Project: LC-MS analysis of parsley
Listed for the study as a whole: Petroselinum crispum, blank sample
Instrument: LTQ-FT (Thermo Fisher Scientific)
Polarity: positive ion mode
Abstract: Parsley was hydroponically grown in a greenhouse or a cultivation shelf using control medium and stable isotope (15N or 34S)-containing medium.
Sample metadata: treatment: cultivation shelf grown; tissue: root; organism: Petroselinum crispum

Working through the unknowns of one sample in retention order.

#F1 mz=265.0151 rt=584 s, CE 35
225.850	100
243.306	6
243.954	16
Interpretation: Likely inorganic or metal-containing ion. A better scan would help confirm this. (p = 0.78)

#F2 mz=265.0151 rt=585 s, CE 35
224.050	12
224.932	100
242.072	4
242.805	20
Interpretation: Likely inorganic or metal-containing ion. A better scan would help confirm this. (p = 0.78)

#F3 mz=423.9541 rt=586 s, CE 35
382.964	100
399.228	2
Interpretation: Likely inorganic or metal-containing ion. A better scan would help confirm this. (p = 0.78)

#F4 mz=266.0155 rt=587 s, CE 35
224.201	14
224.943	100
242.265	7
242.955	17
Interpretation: Likely inorganic or metal-containing ion. (p = 0.65)

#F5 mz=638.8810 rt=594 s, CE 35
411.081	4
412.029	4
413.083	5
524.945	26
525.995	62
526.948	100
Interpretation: Likely inorganic or metal-containing ion. A better scan would help confirm this. (p = 0.78)

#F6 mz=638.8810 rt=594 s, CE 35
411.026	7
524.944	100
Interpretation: Likely inorganic or metal-containing ion. A better scan would help confirm this. (p = 0.78)

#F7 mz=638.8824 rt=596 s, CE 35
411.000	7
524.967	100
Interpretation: Likely inorganic or metal-containing ion. A better scan would help confirm this. (p = 0.78)

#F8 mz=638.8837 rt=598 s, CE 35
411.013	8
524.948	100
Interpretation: Likely inorganic or metal-containing ion. A better scan would help confirm this. (p = 0.76)

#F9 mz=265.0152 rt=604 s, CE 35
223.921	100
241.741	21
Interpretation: Likely inorganic or metal-containing ion. A better scan would help confirm this. (p = 0.78)

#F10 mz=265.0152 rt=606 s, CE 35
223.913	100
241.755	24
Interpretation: Likely inorganic or metal-containing ion. A better scan would help confirm this. (p = 0.78)

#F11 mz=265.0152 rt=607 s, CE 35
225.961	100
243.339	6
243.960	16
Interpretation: Likely inorganic or metal-containing ion. A better scan would help confirm this. (p = 0.78)

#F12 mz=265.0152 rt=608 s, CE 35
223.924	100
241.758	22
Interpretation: Likely inorganic or metal-containing ion. A better scan would help confirm this. (p = 0.78)

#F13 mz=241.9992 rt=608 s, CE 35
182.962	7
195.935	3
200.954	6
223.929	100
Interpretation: Likely inorganic or metal-containing ion. (p = 0.80)

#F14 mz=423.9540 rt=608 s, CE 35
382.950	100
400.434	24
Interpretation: Likely inorganic or metal-containing ion. A better scan would help confirm this. (p = 0.78)

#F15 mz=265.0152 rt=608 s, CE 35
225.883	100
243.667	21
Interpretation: Likely inorganic or metal-containing ion. A better scan would help confirm this. (p = 0.78)

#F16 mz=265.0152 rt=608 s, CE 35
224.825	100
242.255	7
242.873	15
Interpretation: Likely inorganic or metal-containing ion. A better scan would help confirm this. (p = 0.78)

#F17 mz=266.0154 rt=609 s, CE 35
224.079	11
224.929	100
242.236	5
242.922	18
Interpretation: Likely inorganic or metal-containing ion. (p = 0.65)

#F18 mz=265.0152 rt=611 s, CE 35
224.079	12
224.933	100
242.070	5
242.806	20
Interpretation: Likely inorganic or metal-containing ion. A better scan would help confirm this. (p = 0.78)

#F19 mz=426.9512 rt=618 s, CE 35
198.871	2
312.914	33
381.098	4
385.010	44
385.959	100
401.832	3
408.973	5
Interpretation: Likely inorganic or metal-containing ion. (p = 0.65) The spectrum may be mixed.

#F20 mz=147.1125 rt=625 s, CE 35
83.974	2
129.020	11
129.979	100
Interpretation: Ion formula probably C6H15N2O2+. Some main peaks are unassigned, so the spectrum may be mixed.

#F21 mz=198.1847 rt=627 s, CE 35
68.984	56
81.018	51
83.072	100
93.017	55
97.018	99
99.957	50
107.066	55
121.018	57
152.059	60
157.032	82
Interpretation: Ion formula probably C12H24NO+. A better scan would help confirm this. Some main peaks are unassigned, so the spectrum may be mixed.

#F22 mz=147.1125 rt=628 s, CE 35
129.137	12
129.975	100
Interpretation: Ion formula probably C6H15N2O2+. Some main peaks are unassigned, so the spectrum may be mixed. The spectrum may be mixed.

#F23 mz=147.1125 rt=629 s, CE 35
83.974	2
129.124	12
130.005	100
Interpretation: Ion formula probably C6H15N2O2+. Some main peaks are unassigned, so the spectrum may be mixed.

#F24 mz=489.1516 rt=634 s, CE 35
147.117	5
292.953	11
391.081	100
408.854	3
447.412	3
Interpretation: Formula candidates: C21H30O11P+ (58% of fragment height); C26H26NaO8+ (58% of fragment height). Top candidate: [M+H]+ of C21H29O11P. Under C21H30O11P+: main product ions: 391.081 C15H20O10P+, 147.117 C11H15+.

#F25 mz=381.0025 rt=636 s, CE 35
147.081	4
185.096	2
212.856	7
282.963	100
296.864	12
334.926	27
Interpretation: Likely inorganic or metal-containing ion. (p = 0.65)

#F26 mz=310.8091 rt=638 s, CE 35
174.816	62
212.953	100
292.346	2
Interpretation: Likely inorganic or metal-containing ion. (p = 0.65)

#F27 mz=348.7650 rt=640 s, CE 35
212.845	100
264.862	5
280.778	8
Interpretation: Likely inorganic or metal-containing ion. (p = 0.65)

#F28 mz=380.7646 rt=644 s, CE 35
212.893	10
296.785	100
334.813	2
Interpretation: Likely inorganic or metal-containing ion. (p = 0.65)

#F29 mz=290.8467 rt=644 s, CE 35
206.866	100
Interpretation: Likely inorganic or metal-containing ion. A better scan would help confirm this. (p = 0.78)

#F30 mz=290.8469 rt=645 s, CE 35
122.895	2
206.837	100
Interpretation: Likely inorganic or metal-containing ion. A better scan would help confirm this. (p = 0.78)

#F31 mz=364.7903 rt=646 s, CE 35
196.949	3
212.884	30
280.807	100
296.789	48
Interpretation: Likely inorganic or metal-containing ion. (p = 0.65)

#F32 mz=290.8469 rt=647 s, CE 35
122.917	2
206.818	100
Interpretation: Likely inorganic or metal-containing ion. A better scan would help confirm this. (p = 0.78)

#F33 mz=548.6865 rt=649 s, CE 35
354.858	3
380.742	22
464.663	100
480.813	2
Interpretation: Likely inorganic or metal-containing ion. (p = 0.65)

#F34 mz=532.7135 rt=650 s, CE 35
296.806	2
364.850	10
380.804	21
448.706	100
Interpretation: Likely inorganic or metal-containing ion. (p = 0.65)
